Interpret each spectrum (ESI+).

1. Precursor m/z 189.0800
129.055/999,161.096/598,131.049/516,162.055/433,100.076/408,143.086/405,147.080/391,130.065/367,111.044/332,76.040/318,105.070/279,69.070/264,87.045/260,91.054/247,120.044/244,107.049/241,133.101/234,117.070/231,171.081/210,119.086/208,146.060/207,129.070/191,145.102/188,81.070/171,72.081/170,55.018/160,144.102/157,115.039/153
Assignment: By mass alone: 144.102 C7H14NO2+, 143.086 C11H11+, 130.065 C9H8N+, 129.070 C10H9+, 119.086 C9H11+, 117.070 C9H9+, 100.076 C5H10NO+, 81.070 C6H9+, 72.081 C4H10N+, 69.070 C5H9+, 55.018 C3H3O+. Often a marker: 130.065 (indole methylene); isomers are possible. No confident formula. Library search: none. Retention time: 0.3 min.

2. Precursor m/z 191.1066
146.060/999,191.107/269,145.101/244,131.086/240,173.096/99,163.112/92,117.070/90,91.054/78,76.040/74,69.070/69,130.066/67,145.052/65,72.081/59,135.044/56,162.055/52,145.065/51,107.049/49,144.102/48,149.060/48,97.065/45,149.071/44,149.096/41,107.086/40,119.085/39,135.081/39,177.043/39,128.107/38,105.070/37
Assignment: The ion is C12H15O2+. Some main peaks are unassigned, so the spectrum may be mixed. Retention time: 0.3 min.

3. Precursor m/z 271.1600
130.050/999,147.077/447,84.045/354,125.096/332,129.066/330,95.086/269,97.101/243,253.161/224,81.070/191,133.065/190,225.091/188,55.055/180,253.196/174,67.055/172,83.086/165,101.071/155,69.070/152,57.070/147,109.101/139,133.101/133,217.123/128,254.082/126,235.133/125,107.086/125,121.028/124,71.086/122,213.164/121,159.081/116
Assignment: By mass alone: 101.071 C4H9N2O+, 84.045 C4H6NO+, 71.086 C5H11+, 69.070 C5H9+, 67.055 C5H7+, 57.070 C4H9+, 55.055 C4H7+. Often a marker: 84.045 (glutamate or glutamine fragment); isomers are possible. No confident formula. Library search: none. Retention time: 0.4 min.

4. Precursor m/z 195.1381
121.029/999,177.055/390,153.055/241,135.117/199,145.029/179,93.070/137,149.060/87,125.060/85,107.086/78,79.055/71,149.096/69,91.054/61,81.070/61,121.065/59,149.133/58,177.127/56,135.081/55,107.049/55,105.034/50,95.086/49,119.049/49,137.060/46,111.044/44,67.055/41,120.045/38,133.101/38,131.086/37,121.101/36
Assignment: The ion is C12H19O2+. Some main peaks are unassigned, so the spectrum may be mixed. Retention time: 0.4 min.

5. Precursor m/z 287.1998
287.200/999 C19H27O2+ (precursor),95.086/365 C7H11+,269.190/353 C19H25O+,107.086/294 C8H11+,145.102/294 C11H13+,251.180/264 C19H23+,109.101/259 C8H13+,71.086/247 C5H11+,93.070/247 C7H9+,213.165/246,105.070/229 C8H9+,81.070/229 C6H9+,57.070/227 C4H9+,133.101/136 C10H13+,109.065/133 C7H9O+,233.116/133,97.065/130 C6H9O+,205.122/125 C13H17O2+,69.070/124 C5H9+,135.117/113 C10H15+,147.117/106 C11H15+,135.080/105 C9H11O+,183.118/104 C14H15+,119.086/103 C9H11+,157.102/101 C12H13+,121.065/98 C8H9O+,121.101/94 C9H13+,187.111/93 C13H15O+
Assignment: Ion formula probably C19H27O2+. Estimated probability 0.80. Retention time: 0.4 min.

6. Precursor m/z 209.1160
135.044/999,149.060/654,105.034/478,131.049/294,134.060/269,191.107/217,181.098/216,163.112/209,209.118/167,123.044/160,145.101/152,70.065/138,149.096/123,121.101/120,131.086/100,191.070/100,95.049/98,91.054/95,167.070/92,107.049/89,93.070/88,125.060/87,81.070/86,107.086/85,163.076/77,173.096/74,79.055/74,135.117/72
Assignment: By mass alone: 163.112 C11H15O+, 149.096 C10H13O+, 145.101 C11H13+, 135.117 C10H15+, 131.086 C10H11+, 125.060 C7H9O2+, 123.044 C7H7O2+, 121.101 C9H13+, 107.086 C8H11+, 107.049 C7H7O+, 95.049 C6H7O+, 93.070 C7H9+, 91.054 C7H7+, 81.070 C6H9+, 79.055 C6H7+, 70.065 C4H8N+. No confident formula. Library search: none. Retention time: 0.5 min.

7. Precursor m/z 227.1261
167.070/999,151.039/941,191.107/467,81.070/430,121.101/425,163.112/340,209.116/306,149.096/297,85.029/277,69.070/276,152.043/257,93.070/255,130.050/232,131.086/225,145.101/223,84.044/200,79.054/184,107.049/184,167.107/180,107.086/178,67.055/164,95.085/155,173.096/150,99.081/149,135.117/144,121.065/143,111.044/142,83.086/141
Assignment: Mass differences fit H2O to 209.116. By mass alone: 149.096 C10H13O+, 135.117 C10H15+, 121.101 C9H13+, 121.065 C8H9O+, 111.044 C6H7O2+, 107.086 C8H11+, 107.049 C7H7O+, 99.081 C6H11O+, 95.085 C7H11+, 93.070 C7H9+, 85.029 C4H5O2+, 83.086 C6H11+, 81.070 C6H9+, 79.054 C6H7+, 69.070 C5H9+. No confident formula. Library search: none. Retention time: 0.5 min.

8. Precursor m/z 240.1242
130.050/999 C5H8NO3+,57.070/968 C4H9+,193.101/956,95.086/840 C7H11+,71.086/663 C5H11+,81.070/542 C6H9+,83.086/522 C6H11+,109.101/398 C8H13+,67.055/395 C5H7+,111.081/306 C7H11O+,84.044/306 C4H6NO+,85.101/303 C6H13+,55.055/299 C4H7+,119.086/277 C9H11+,69.070/273 C5H9+,193.122/261,221.154/250,194.104/224,221.117/202,166.077/188,133.101/181 C10H13+,123.080/179 C8H11O+,93.070/177 C7H9+,91.054/175 C7H7+,178.078/173,105.070/170 C8H9+,175.112/165,109.065/164 C7H9O+
Assignment: Ion formula probably C12H18NO4+. The call may need more than this one scan. Estimated probability 0.63. Retention time: 0.5 min.
Chance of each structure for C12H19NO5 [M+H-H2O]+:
  2-[[(E)-hept-2-enoyl]amino]pentanedioic acid, CCCCC=CC(=O)NC(CCC(=O)O)C(=O)O 0.20
  none of these 0.80

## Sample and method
Mass spectrometer: Q Exactive
Study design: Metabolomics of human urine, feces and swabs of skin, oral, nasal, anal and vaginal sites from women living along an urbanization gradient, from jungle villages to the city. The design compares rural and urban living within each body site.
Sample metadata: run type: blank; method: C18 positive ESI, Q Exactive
Project: Amerindians UrbanizationGradient
